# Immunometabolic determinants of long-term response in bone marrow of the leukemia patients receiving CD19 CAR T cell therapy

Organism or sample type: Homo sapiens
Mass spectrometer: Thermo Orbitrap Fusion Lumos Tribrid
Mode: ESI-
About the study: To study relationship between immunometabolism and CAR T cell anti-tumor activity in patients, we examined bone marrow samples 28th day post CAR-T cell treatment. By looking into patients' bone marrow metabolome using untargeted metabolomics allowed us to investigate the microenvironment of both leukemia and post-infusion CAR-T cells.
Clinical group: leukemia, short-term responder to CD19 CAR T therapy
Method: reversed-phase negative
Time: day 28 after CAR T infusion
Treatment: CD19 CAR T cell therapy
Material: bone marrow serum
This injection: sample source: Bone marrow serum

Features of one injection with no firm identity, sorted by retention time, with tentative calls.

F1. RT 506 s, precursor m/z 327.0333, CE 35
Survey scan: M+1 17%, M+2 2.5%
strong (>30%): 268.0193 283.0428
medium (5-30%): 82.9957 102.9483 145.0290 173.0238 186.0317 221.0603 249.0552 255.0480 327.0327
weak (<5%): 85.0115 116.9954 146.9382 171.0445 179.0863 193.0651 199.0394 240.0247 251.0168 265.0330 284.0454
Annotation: Formula candidates: C17H11O5S-, score 0.62. Top candidate: [M-H]- of C17H12O5S. Assuming C17H11O5S-: assigned ions: 283.0428 C16H11O3S-, 255.0480 C15H11O2S-, 249.0552 C16H9O3-, 221.0603 C15H9O2-, 199.0394 C12H7O3-, 171.0445 C11H7O2-, 145.0290 C9H5O2-, 82.9957 C4H3S-. Neutral losses: CO2 to 283.0428.

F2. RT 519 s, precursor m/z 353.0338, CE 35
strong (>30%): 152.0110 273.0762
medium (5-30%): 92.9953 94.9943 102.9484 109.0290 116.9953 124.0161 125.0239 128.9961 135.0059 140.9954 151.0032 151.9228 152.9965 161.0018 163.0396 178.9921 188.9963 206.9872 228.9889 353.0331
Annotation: Ion formula probably C15H13O8S-. The spectrum may be mixed.
Peak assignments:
  109.0290 C6H5O2-
  124.0161 C6H4O3-•
  125.0239 C6H5O3-
  152.0110 C7H4O4-•
  163.0396 C9H7O3- loss of C6H6O5S
  273.0762 C15H13O5- loss of SO3
  353.0331 precursor
Candidates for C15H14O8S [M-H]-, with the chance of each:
  CC(C(=O)c1c(O)cc(O)cc1O)c1ccc(OS(=O)(=O)O)cc1 0.09
  Dihydronaringenin-O-sulphate, O=C(CCc1ccc(OS(=O)(=O)O)cc1)c1c(O)cc(O)cc1O 0.08
  none of these 0.83

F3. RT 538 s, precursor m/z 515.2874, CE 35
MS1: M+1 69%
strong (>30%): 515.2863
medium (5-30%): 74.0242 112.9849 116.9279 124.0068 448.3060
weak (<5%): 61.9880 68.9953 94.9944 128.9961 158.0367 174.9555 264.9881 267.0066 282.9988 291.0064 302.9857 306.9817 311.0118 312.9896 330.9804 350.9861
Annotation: No annotation.

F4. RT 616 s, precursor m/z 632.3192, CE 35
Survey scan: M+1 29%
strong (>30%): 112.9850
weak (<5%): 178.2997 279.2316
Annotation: The ion is C28H52NNaO11P-. Another ion of the same compound would help confirm this.
Peak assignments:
  112.9850 C2H2NaO4-

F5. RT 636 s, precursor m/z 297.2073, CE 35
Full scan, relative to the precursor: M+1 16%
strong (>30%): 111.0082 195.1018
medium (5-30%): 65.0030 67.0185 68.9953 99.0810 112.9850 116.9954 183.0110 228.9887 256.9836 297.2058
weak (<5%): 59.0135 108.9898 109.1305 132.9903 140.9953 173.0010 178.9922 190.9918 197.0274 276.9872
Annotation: Formula candidates: C17H29O4-, score 0.74. Top candidate: [M-H]- of C17H30O4. Assuming C17H29O4-: peaks explained: 195.1018 C11H15O3-, 111.0082 C5H3O3-, 99.0810 C6H11O-, 67.0185 C4H3O-, 65.0030 C4HO-.

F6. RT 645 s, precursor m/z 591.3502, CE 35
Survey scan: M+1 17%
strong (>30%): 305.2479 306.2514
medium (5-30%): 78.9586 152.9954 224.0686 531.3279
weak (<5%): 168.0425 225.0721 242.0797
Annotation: The ion is C29H53NO9P-. The selected precursor is its M+1 isotope peak.

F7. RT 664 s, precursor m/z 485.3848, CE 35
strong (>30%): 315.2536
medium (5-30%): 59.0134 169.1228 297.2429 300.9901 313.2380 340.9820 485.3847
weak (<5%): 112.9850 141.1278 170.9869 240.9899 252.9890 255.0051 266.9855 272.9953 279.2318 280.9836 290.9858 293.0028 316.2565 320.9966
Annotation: The ion is C28H53O6-. The spectrum may be mixed.

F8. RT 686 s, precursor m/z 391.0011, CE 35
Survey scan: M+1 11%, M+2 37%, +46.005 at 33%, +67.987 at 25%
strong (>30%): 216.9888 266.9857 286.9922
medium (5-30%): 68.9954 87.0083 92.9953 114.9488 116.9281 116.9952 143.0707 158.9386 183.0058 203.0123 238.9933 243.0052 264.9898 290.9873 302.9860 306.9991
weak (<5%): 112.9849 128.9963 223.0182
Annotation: Not annotated.
